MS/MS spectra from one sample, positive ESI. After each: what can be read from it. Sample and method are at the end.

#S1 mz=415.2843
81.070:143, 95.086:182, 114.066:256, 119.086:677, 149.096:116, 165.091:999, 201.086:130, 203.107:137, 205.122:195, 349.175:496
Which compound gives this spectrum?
[M+H]+ of C26H38O4; best candidate, uncertain: 11'-Carboxy-alpha-tocotrienol, CC(=CCCC1(C)CCc2c(C)c(O)c(C)c(C)c2O1)CCC=C(C)CCC(=O)O. Elutes at 5.8 min.
Peak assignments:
  81.070: C6H9+
  95.086: C7H11+
  119.086: C9H11+
  149.096: C10H13O+
  165.091: C10H13O2+
  203.107: C13H15O2+
  205.122: C13H17O2+
Chance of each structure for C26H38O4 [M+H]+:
  11'-Carboxy-alpha-tocotrienol, CC(=CCCC1(C)CCc2c(C)c(O)c(C)c(C)c2O1)CCC=C(C)CCC(=O)O (0.62)
  not listed (0.38)

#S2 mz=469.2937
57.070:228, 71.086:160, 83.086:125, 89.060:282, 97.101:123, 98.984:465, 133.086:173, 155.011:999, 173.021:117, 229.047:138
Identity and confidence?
Tentatively the lipid LPG O-16:1 (C22H45O8P, [M+H]+). Elutes at 5.8 min.
Peak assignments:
  57.070: C4H9+
  71.086: C5H11+
  83.086: C6H11+
  89.060: C4H9O2+
  97.101: C7H13+
  98.984: H4O4P+
  133.086: C6H13O3+
  155.011: C3H8O5P+
  173.021: C3H10O6P+
  229.047: C6H14O7P+

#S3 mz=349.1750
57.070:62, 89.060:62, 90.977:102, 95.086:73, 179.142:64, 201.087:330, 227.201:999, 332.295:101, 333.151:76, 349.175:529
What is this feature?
By mass alone: 95.086 C7H11+, 89.060 C4H9O2+, 57.070 C4H9+. Elutes at 5.8 min.

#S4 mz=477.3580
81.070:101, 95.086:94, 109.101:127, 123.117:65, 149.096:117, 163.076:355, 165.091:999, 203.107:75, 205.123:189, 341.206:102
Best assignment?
Likely formula C29H48O5 ([M+H]+, ion C29H49O5+). Class: Prenol lipids. Elutes at 5.8 min.
Peak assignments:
  81.070: C6H9+
  95.086: C7H11+
  109.101: C8H13+
  123.117: C9H15+
  149.096: C10H13O+
  163.076: C10H11O2+
  165.091: C10H13O2+
  203.107: C13H15O2+
  205.123: C13H17O2+
Chance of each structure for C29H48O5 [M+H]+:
  CC1=C(C)C(=O)C(CCC(C)(O)CCCC(C)CCCC(C)CCCC(C)C(=O)O)=C(C)C1=O (0.20)
  not listed (0.80)

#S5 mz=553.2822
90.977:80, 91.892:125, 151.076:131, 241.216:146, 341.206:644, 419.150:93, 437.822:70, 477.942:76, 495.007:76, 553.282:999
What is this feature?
By mass alone: 151.076 C9H11O2+. Elutes at 5.8 min.

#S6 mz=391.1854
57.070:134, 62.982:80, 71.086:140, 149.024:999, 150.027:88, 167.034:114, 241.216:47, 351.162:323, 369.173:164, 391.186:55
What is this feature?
By mass alone: 71.086 C5H11+, 57.070 C4H9+. Elutes at 5.9 min.

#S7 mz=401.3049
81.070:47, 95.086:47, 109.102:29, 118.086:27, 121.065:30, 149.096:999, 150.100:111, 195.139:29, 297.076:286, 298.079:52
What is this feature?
Likely formula C26H40O3 ([M+H]+, ion C26H41O3+). Elutes at 5.9 min.
Peak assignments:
  81.070: C6H9+
  95.086: C7H11+
  149.096: C10H13O+
Chance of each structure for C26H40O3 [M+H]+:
  CC(=CCCC1(C)CCc2c(C)cc(C)c(C)c2O1)CCCC(C)CCC(=O)O (in silico) (0.10)
  not listed (0.90)

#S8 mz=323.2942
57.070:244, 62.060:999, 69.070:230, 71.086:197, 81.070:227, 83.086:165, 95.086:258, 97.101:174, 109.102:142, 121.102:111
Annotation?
The ion is C21H39O2+. Class: Fatty Acyls. Elutes at 6.1 min.
Peak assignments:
  57.070: C4H9+
  69.070: C5H9+
  71.086: C5H11+
  81.070: C6H9+
  83.086: C6H11+
  95.086: C7H11+
  97.101: C7H13+
  109.102: C8H13+
  121.102: C9H13+

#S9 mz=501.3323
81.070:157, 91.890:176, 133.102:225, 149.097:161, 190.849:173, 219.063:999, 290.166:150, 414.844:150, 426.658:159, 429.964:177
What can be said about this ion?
Tentative composition C29H45N2O5+. This scan alone may not settle the call. Elutes at 6.2 min.

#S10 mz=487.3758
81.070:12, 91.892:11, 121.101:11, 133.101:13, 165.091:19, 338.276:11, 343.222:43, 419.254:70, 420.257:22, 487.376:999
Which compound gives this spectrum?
By mass alone: 165.091 C10H13O2+, 133.101 C10H13+, 121.101 C9H13+, 81.070 C6H9+. Elutes at 6.2 min.

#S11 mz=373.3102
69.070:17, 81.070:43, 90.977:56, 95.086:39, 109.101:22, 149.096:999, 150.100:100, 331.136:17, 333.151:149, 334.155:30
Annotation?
By mass alone: 149.096 C10H13O+. Formula candidates: C25H41O2+ 0.44. Elutes at 6.4 min.

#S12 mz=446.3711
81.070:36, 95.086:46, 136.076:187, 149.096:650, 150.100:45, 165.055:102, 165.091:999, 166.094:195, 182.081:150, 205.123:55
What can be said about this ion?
Likely formula C29H48O3 ([M+H]+, ion C29H49O3+). Class: Prenol lipids. What was isolated is the M+1 isotope of that ion. Elutes at 6.4 min.

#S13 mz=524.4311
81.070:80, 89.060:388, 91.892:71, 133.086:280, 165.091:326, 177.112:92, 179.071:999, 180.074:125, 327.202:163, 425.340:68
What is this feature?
Tentative composition C31H58NO5+. Elutes at 6.4 min.
Peak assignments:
  81.070: C6H9+
  165.091: C10H13O2+
  179.071: C10H11O3+

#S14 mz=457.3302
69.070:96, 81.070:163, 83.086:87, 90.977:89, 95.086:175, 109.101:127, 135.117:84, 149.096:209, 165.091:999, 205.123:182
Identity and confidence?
Tentative composition C29H45O4+. Class: Prenol lipids. Elutes at 6.4 min.
Peak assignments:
  69.070: C5H9+
  81.070: C6H9+
  83.086: C6H11+
  95.086: C7H11+
  109.101: C8H13+
  135.117: C10H15+
  149.096: C10H13O+
  165.091: C10H13O2+
  205.123: C13H17O2+
Chance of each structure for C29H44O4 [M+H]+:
  CC(=CCCC(C)=CCCC1(C)CCc2c(C)c(O)c(C)c(C)c2O1)CCC=C(CO)CO (0.27)
  CC(=CCCC1(C)CCc2c(C)c(O)c(C)c(C)c2O1)CCC=C(C)CCCC(C)C(=O)O (in silico) (0.07)
  not listed (0.66)

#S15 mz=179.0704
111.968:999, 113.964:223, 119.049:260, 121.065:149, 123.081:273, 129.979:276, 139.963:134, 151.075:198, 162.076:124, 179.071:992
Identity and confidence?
Likely formula C10H10O3 ([M+H]+, ion C10H11O3+). Elutes at 6.4 min.

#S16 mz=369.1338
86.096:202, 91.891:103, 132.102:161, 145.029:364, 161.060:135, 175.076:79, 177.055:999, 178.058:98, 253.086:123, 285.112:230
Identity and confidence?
By mass alone: 132.102 C6H14NO2+, 86.096 C5H12N+. Elutes at 6.5 min.

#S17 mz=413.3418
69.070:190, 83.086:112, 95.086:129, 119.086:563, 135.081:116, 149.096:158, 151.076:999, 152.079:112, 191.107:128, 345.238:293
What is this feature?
Likely formula C28H44O2 ([M+H]+, ion C28H45O2+). Class: Prenol lipids. Elutes at 6.5 min.
Peak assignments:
  69.070: C5H9+
  83.086: C6H11+
  95.086: C7H11+
  119.086: C9H11+
  135.081: C9H11O+
  149.096: C10H13O+
  151.076: C9H11O2+
  191.107: C12H15O2+
Chance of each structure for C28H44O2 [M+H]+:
  CC(C)=CCCC(C)CCCC(C)=CCCC1(C)CCc2cc(O)c(C)c(C)c2O1 (0.14)
  CC(=CCCC1(C)CCc2c(C)c(O)cc(C)c2O1)CCC=C(C)CCCC(C)C (0.09)
  COc1cc(C)c2c(c1)CCC(C)(CCC=C(C)CCC=C(C)CCCC(C)C)O2 (in silico) (0.03)
  not listed (0.74)

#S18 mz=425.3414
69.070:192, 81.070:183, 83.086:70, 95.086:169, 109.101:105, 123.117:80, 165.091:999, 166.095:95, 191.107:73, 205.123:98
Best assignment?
[M+H]+ of C29H44O2; a weak lead is alpha-Tocotrienol, CC(C)=CCCC(C)=CCCC(C)=CCCC1(C)CCc2c(C)c(O)c(C)c(C)c2O1 or something close to it. Class: Prenol lipids. Elutes at 6.6 min.
Peak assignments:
  69.070: C5H9+
  81.070: C6H9+
  83.086: C6H11+
  95.086: C7H11+
  109.101: C8H13+
  123.117: C9H15+
  165.091: C10H13O2+
  191.107: C12H15O2+
  205.123: C13H17O2+
Chance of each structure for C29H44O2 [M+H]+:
  alpha-Tocotrienol, CC(C)=CCCC(C)=CCCC(C)=CCCC1(C)CCc2c(C)c(O)c(C)c(C)c2O1 (0.49)
  C=CC(=C(C)CCC=C(C)CCCC(C)C)C1(C)CCc2c(C)c(O)c(C)c(C)c2O1 (0.03)
  not listed (0.48)

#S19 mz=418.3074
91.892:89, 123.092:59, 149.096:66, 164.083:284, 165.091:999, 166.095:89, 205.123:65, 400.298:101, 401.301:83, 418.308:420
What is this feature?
Precursor loses H2O to 400.298. By mass alone: 165.091 C10H13O2+, 149.096 C10H13O+, 123.092 C7H11N2+. Formula candidates: C24H40N3O3+ 0.17. Elutes at 6.6 min.

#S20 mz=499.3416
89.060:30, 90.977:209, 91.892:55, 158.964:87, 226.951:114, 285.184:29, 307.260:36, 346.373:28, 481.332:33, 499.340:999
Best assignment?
Tentative composition C29H48NaO5+. Another ion of the same compound would help confirm this. Elutes at 6.7 min.

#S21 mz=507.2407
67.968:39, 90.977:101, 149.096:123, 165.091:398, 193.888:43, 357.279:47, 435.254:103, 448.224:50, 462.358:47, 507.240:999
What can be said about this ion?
By mass alone: 149.096 C10H13O+. Elutes at 6.7 min.

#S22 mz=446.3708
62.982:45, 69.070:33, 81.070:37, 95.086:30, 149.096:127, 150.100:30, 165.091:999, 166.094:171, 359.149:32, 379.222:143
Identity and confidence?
Likely formula C29H48O3 ([M+H]+, ion C29H49O3+). Class: Prenol lipids. What was isolated is the M+1 isotope of that ion. Elutes at 6.7 min.

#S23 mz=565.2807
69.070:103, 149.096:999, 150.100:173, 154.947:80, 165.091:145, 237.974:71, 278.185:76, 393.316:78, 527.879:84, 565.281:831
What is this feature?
By mass alone: 149.096 C10H13O+, 69.070 C5H9+. Elutes at 6.7 min.

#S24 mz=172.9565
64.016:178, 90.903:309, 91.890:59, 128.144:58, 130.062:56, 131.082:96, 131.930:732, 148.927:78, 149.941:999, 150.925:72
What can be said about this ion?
Reads as inorganic or metal-containing ion. Elutes at 6.7 min.

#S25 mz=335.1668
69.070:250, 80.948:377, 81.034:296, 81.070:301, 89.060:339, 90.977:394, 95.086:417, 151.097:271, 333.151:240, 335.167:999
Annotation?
By mass alone: 151.097 C6H15O4+, 95.086 C7H11+, 89.060 C4H9O2+, 81.070 C6H9+, 81.034 C5H5O+, 69.070 C5H9+. Elutes at 6.7 min.

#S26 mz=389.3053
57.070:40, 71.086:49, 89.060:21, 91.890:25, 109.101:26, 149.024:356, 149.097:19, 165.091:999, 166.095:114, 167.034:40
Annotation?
Likely formula C25H40O3 ([M+H]+, ion C25H41O3+). Class: Benzopyrans. Elutes at 6.8 min.
Peak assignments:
  57.070: C4H9+
  71.086: C5H11+
  149.024: C8H5O3+
  165.091: C10H13O2+
Chance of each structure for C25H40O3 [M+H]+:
  CC(=O)C(C)CCCC(C)CCCC1(C)CCc2c(C)c(O)c(C)c(C)c2O1 (0.45)
  CCCCCCCCCCC1(C)CCc2c(C)c(OC(C)=O)c(C)c(C)c2O1 (0.04)
  Cc1c(C)c2c(c(C)c1O)CCC(C)(CCCC(C)CCCC(C)CC=O)O2 (in silico) (0.03)
  not listed (0.48)

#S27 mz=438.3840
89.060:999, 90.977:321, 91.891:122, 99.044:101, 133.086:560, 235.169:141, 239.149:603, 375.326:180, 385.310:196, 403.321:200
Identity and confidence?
By mass alone: 133.086 C6H13O3+, 99.044 C5H7O2+, 89.060 C4H9O2+. Elutes at 6.9 min.

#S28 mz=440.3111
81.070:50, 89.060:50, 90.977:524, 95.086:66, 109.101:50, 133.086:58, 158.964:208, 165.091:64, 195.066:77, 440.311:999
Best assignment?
By mass alone: 133.086 C6H13O3+, 109.101 C8H13+, 95.086 C7H11+, 89.060 C4H9O2+, 81.070 C6H9+. Elutes at 7.0 min.

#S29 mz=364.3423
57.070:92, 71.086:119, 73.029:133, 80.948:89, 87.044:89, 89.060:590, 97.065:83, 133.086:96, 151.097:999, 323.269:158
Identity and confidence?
Likely formula C20H42O4 ([M+NH4]+, ion C20H46NO4+). Elutes at 7.1 min.
Peak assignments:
  57.070: C4H9+
  71.086: C5H11+
  73.029: C3H5O2+
  87.044: C4H7O2+
  97.065: C6H9O+
  151.097: C6H15O4+
Chance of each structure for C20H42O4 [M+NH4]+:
  2-[2-(2-tetradecoxyethoxy)ethoxy]ethanol, CCCCCCCCCCCCCCOCCOCCOCCO (0.38)
  not listed (0.62)

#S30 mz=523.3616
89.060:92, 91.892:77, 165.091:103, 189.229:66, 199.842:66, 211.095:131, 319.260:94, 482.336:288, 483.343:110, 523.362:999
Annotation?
Tentative composition C28H52NaO7+. Another ion of the same compound would help confirm this. Elutes at 7.1 min.

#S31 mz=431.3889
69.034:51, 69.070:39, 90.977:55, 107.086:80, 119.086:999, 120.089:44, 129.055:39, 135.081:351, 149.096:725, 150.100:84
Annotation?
Tentative composition C29H51O2+. Elutes at 7.1 min.
Peak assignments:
  69.034: C4H5O+
  107.086: C8H11+
  119.086: C9H11+
  135.081: C9H11O+
  149.096: C10H13O+

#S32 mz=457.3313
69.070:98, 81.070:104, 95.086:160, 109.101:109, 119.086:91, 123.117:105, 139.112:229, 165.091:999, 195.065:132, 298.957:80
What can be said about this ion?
Likely formula C29H44O4 ([M+H]+, ion C29H45O4+). Class: Prenol lipids. Elutes at 7.1 min.
Peak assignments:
  69.070: C5H9+
  81.070: C6H9+
  95.086: C7H11+
  109.101: C8H13+
  119.086: C9H11+
  123.117: C9H15+
  139.112: C9H15O+
  165.091: C10H13O2+
  195.065: C10H11O4+
Chance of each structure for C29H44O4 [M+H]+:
  CC(=CCCC(C)=CCCC1(C)CCc2c(C)c(O)c(C)c(C)c2O1)CCC=C(CO)CO (0.15)
  COC(=O)C(C)CCCC(C)=CCCC(C)=CCCC1(C)CCc2cc(OC)cc(C)c2O1 (0.08)
  CC(=CCCC1(C)CCc2c(C)c(O)c(C)c(C)c2O1)CCC=C(C)CCCC(C)C(=O)O (in silico) (0.05)
  not listed (0.72)

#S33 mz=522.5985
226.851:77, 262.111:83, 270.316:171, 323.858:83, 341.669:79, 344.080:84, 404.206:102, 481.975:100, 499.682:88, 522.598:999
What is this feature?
The ion is C36H76N+. This scan alone may not settle the call. Elutes at 7.1 min.

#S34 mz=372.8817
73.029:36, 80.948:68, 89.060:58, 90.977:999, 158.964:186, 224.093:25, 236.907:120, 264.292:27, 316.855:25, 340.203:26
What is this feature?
Reads as inorganic or metal-containing ion. Elutes at 8.3 min.

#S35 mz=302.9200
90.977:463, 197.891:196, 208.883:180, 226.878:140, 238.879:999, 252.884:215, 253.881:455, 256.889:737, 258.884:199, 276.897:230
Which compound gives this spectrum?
Reads as inorganic or metal-containing ion. Elutes at 8.4 min.

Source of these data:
Species: Homo sapiens
Instrument: Q Exactive
Study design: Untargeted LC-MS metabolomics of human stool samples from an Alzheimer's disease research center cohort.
Material: stool
Study: U19 Stanford ADRC Samples
MassIVE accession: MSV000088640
